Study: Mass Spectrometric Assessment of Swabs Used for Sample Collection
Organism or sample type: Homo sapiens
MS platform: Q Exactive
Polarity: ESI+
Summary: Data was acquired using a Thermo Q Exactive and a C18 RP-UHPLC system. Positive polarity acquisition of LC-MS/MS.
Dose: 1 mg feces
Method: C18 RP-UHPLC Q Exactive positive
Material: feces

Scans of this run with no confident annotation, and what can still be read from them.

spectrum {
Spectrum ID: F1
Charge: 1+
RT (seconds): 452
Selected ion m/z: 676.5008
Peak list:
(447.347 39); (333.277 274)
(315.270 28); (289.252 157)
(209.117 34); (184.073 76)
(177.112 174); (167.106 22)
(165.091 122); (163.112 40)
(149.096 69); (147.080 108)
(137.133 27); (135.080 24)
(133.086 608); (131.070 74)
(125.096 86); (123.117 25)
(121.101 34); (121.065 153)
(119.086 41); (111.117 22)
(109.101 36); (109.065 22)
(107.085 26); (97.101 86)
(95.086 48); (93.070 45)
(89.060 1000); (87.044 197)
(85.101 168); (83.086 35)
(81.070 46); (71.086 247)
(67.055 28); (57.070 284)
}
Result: Tentatively CCCCCCCCCCCCc1ccc(OCCOCCOCCOCCOCCOCCOCCOCCOCCO)cc1 or a related isomer (C36H66O10, [M+NH4]+). Likely class: Phenol ethers.
Peak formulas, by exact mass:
  m/z 57.070 C4H9+
  m/z 71.086 C5H11+
  m/z 81.070 C6H9+
  m/z 85.101 C6H13+
  m/z 87.044 C4H7O2+
  m/z 93.070 C7H9+
  m/z 95.086 C7H11+
  m/z 97.101 C7H13+
  m/z 119.086 C9H11+
  m/z 121.065 C8H9O+
  m/z 125.096 C8H13O+
  m/z 131.070 C6H11O3+
  m/z 147.080 C10H11O+
  m/z 149.096 C10H13O+
  m/z 165.091 C10H13O2+
  m/z 289.252 C20H33O+
  m/z 333.277 C22H37O2+
Possible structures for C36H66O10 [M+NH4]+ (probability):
  CCCCCCCCCCCCc1ccc(OCCOCCOCCOCCOCCOCCOCCOCCOCCO)cc1 31%
  not listed 69%

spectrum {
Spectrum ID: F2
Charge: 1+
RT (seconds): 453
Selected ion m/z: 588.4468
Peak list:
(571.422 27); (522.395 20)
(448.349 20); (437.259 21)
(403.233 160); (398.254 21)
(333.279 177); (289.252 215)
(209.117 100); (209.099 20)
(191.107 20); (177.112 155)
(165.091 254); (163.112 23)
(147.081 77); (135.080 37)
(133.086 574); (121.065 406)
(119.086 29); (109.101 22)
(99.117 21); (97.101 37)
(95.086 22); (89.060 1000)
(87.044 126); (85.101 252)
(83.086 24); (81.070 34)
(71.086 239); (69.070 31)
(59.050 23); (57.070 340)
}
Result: Tentatively CCCCCCCCCCCCc1ccc(OCCOCCOCCOCCOCCOCCOCCO)cc1 or a related isomer (C32H58O8, [M+NH4]+).
Peak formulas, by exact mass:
  m/z 57.070 C4H9+
  m/z 71.086 C5H11+
  m/z 85.101 C6H13+
  m/z 87.044 C4H7O2+
  m/z 121.065 C8H9O+
  m/z 147.081 C10H11O+
  m/z 165.091 C10H13O2+
  m/z 209.117 C12H17O3+
  m/z 289.252 C20H33O+
  m/z 403.233 C20H35O8+
Possible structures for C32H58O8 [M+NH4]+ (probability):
  CCCCCCCCCCCCc1ccc(OCCOCCOCCOCCOCCOCCOCCO)cc1 9%
  CCCCCCCCCCC(C)c1ccc(OCCOCCOCCOCCOCCOCCOCCO)cc1 (in silico) 3%
  not listed 88%

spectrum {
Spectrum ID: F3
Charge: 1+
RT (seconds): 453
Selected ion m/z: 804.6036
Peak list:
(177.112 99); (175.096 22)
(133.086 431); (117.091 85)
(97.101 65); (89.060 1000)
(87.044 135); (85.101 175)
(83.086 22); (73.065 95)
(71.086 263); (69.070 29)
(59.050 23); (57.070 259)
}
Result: Tentatively CCCCCCCCCCCCCCOCCOCCOCCOCCOCCOCCOCCOCCOCCOCCOCCOCCOCCO or a related isomer (C40H82O14, [M+NH4]+). Likely class: Organooxygen compounds.
Peak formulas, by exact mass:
  m/z 57.070 C4H9+
  m/z 71.086 C5H11+
  m/z 73.065 C4H9O+
  m/z 85.101 C6H13+
  m/z 87.044 C4H7O2+
  m/z 89.060 C4H9O2+
  m/z 97.101 C7H13+
  m/z 117.091 C6H13O2+
  m/z 133.086 C6H13O3+
  m/z 177.112 C8H17O4+
Possible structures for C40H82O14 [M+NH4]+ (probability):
  CCCCCCCCCCCCCCOCCOCCOCCOCCOCCOCCOCCOCCOCCOCCOCCOCCOCCO 52%
  not listed 48%

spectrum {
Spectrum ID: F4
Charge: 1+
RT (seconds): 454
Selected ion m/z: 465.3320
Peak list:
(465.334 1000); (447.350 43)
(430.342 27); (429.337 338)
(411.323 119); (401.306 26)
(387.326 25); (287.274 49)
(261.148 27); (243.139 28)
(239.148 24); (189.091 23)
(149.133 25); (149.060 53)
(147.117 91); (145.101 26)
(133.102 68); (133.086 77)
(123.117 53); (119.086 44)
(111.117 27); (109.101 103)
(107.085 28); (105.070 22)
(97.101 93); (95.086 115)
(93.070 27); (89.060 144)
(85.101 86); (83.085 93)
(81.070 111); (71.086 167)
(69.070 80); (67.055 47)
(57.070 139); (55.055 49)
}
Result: Likely formula C29H46O3 ([M+Na]+, ion C29H46NaO3+).
Peak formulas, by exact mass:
  m/z 55.055 C4H7+
  m/z 57.070 C4H9+
  m/z 67.055 C5H7+
  m/z 69.070 C5H9+
  m/z 71.086 C5H11+
  m/z 81.070 C6H9+
  m/z 83.085 C6H11+
  m/z 85.101 C6H13+
  m/z 93.070 C7H9+
  m/z 95.086 C7H11+
  m/z 97.101 C7H13+
  m/z 105.070 C8H9+
  m/z 107.085 C8H11+
  m/z 109.101 C8H13+
  m/z 111.117 C8H15+
  m/z 119.086 C9H11+
  m/z 123.117 C9H15+
  m/z 133.102 C10H13+
  m/z 145.101 C11H13+
  m/z 147.117 C11H15+
  m/z 149.060 C9H9O2+
  m/z 149.133 C11H17+
  m/z 189.091 C12H13O2+
  m/z 287.274 C21H35+
  m/z 387.326 C26H43O2+ (loss of C3H3NaO)
  m/z 401.306 C26H41O3+ (loss of C3H5Na)
  m/z 411.323 C26H44NaO2+ (loss of C3H2O)
  m/z 429.337 C28H45O3+ (loss of CHNa)
  m/z 465.334 C29H46NaO3+ (precursor)
Possible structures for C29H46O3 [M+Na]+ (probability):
  Testosterone decanoate, CCCCCCCCCC(=O)OC1CCC2C3CCC4=CC(=O)CCC4(C)C3CCC12C 9%
  CC(=O)Oc1cc(C)c2c(c1)C=CC(C)(CCCC(C)CCCC(C)CCCC(C)C)O2 5%
  Nandrolone undecanoate, CCCCCCCCCCC(=O)OC1CCC2C3CCC4=CC(=O)CCC4C3CCC12C 4%
  not listed 82%

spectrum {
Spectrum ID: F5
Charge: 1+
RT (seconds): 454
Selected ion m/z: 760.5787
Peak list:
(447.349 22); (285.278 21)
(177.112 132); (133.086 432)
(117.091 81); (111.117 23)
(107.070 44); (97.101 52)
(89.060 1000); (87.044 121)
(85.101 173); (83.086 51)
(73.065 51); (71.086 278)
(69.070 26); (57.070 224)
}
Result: Tentatively CCCCCCCCCCCCCCOCCOCCOCCOCCOCCOCCOCCOCCOCCOCCOCCOCCO or a related isomer (C38H78O13, [M+NH4]+).
Peak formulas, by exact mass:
  m/z 57.070 C4H9+
  m/z 71.086 C5H11+
  m/z 73.065 C4H9O+
  m/z 83.086 C6H11+
  m/z 85.101 C6H13+
  m/z 87.044 C4H7O2+
  m/z 89.060 C4H9O2+
  m/z 97.101 C7H13+
  m/z 107.070 C4H11O3+
  m/z 117.091 C6H13O2+
  m/z 133.086 C6H13O3+
  m/z 177.112 C8H17O4+
Possible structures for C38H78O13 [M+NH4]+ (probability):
  CCCCCCCCCCCCCCOCCOCCOCCOCCOCCOCCOCCOCCOCCOCCOCCOCCO 53%
  not listed 47%

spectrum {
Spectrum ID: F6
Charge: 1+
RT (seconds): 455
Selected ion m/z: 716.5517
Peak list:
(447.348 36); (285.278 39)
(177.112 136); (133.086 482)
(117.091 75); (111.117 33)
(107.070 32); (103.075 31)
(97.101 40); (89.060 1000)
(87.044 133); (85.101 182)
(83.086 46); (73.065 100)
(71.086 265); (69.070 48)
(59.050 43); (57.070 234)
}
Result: Tentatively CCCCCCCCCCCCCCOCCOCCOCCOCCOCCOCCOCCOCCOCCOCCOCCO or a related isomer (C36H74O12, [M+NH4]+). Likely class: Organooxygen compounds.
Peak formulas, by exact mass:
  m/z 57.070 C4H9+
  m/z 59.050 C3H7O+
  m/z 69.070 C5H9+
  m/z 71.086 C5H11+
  m/z 73.065 C4H9O+
  m/z 83.086 C6H11+
  m/z 85.101 C6H13+
  m/z 87.044 C4H7O2+
  m/z 89.060 C4H9O2+
  m/z 117.091 C6H13O2+
  m/z 133.086 C6H13O3+
  m/z 177.112 C8H17O4+
Possible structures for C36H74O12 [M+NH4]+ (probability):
  CCCCCCCCCCCCCCOCCOCCOCCOCCOCCOCCOCCOCCOCCOCCOCCO 57%
  not listed 43%

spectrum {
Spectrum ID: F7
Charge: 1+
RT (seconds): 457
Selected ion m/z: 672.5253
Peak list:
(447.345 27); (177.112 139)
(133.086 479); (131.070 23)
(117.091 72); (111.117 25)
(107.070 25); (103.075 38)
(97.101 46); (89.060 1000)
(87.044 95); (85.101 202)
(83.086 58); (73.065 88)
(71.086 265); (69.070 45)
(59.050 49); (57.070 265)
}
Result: Tentatively CCCCCCCCCCCCCCOCCOCCOCCOCCOCCOCCOCCOCCOCCOCCO or a related isomer (C34H70O11, [M+NH4]+). Likely class: Organooxygen compounds.
Peak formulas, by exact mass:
  m/z 57.070 C4H9+
  m/z 59.050 C3H7O+
  m/z 69.070 C5H9+
  m/z 71.086 C5H11+
  m/z 73.065 C4H9O+
  m/z 83.086 C6H11+
  m/z 85.101 C6H13+
  m/z 87.044 C4H7O2+
  m/z 89.060 C4H9O2+
  m/z 97.101 C7H13+
  m/z 117.091 C6H13O2+
  m/z 133.086 C6H13O3+
  m/z 177.112 C8H17O4+
Possible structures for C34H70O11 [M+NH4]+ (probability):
  CCCCCCCCCCCCCCOCCOCCOCCOCCOCCOCCOCCOCCOCCOCCO 60%
  not listed 40%

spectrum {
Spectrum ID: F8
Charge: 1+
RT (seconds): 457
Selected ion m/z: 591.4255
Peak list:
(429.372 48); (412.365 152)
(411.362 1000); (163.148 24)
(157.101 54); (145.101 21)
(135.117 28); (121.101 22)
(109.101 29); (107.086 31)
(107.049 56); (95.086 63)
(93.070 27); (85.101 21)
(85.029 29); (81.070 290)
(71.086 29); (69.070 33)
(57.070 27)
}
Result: Tentatively CCC(CCC(C)C1CCC2C3C(=O)C=C4CC(OC5OC(CO)C(O)C(O)C5O)CCC4(C)C3CCC12C)C(C)C or a related isomer (C35H58O7, [M+H]+). Likely class: Steroids and steroid derivatives.
Peak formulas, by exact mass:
  m/z 81.070 C6H9+
  m/z 95.086 C7H11+
  m/z 107.049 C7H7O+
  m/z 157.101 C12H13+
  m/z 411.362 C29H47O+
  m/z 429.372 C29H49O2+
Possible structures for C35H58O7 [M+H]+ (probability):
  CCC(CCC(C)C1CCC2C3C(=O)C=C4CC(OC5OC(CO)C(O)C(O)C5O)CCC4(C)C3CCC12C)C(C)C 67%
  not listed 33%

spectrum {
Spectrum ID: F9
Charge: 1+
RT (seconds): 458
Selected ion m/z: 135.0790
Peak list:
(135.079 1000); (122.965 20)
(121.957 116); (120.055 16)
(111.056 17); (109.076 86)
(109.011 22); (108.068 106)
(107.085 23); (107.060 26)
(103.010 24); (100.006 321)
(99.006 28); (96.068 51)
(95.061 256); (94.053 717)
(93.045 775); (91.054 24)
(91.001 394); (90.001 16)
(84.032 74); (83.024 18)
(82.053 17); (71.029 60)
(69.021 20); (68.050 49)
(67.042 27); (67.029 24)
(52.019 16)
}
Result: Losses from the precursor: HCN to 108.068. By mass alone: 95.061 C5H7N2+, 93.045 C5H5N2+, 68.050 C4H6N+.

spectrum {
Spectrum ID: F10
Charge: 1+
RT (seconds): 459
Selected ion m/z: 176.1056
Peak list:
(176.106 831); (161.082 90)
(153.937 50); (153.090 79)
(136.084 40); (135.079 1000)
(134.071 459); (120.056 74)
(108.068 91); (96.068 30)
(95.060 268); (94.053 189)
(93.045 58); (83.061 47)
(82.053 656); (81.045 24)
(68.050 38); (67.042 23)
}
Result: Unassigned.

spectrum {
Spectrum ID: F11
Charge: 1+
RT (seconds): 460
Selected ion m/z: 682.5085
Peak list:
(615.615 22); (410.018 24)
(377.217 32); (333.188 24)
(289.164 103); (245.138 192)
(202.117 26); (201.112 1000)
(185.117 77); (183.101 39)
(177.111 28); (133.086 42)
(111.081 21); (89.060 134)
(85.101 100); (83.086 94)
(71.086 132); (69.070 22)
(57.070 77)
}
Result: Tentative composition C35H72NO11+.
Peak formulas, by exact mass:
  m/z 57.070 C4H9+
  m/z 71.086 C5H11+
  m/z 83.086 C6H11+
  m/z 85.101 C6H13+
  m/z 89.060 C4H9O2+
  m/z 133.086 C6H13O3+
  m/z 185.117 C10H17O3+
  m/z 201.112 C10H17O4+
  m/z 245.138 C12H21O5+
  m/z 289.164 C14H25O6+

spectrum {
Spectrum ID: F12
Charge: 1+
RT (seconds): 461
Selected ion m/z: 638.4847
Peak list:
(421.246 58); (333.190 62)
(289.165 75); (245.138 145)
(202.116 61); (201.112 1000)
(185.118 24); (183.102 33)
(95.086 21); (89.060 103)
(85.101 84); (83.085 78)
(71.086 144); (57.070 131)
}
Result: Tentative composition C33H68NO10+.
Peak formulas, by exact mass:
  m/z 57.070 C4H9+
  m/z 71.086 C5H11+
  m/z 83.085 C6H11+
  m/z 85.101 C6H13+
  m/z 89.060 C4H9O2+
  m/z 201.112 C10H17O4+
  m/z 245.138 C12H21O5+
  m/z 289.165 C14H25O6+
  m/z 333.190 C16H29O7+

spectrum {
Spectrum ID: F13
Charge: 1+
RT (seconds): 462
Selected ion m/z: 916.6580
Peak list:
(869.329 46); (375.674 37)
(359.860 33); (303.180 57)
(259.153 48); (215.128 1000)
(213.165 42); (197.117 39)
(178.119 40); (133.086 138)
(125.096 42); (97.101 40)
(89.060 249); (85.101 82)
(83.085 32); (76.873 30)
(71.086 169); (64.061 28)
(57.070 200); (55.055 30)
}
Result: By mass alone: 89.060 C4H9O2+, 85.101 C6H13+, 71.086 C5H11+, 57.070 C4H9+.

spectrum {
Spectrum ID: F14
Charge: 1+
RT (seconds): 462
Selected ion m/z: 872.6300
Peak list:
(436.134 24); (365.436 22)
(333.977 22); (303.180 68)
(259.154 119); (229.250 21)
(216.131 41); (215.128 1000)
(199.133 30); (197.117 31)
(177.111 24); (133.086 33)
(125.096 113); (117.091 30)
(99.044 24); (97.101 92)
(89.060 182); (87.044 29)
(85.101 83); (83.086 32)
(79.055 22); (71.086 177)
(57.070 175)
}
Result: By mass alone: 97.101 C7H13+, 89.060 C4H9O2+, 85.101 C6H13+, 71.086 C5H11+, 57.070 C4H9+.

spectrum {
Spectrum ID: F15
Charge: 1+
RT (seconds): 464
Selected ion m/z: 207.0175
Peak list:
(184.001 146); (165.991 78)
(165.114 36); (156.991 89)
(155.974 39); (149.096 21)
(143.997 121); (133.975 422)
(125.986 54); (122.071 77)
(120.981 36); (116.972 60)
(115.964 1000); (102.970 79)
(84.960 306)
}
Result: Reads as inorganic or metal-containing ion.

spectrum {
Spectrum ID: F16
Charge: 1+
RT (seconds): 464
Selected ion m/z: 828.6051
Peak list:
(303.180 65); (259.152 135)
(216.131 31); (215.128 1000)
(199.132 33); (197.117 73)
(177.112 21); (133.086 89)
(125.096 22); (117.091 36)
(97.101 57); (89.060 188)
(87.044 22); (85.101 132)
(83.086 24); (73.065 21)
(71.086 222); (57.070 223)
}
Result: By mass alone: 97.101 C7H13+, 89.060 C4H9O2+, 85.101 C6H13+, 71.086 C5H11+, 57.070 C4H9+.
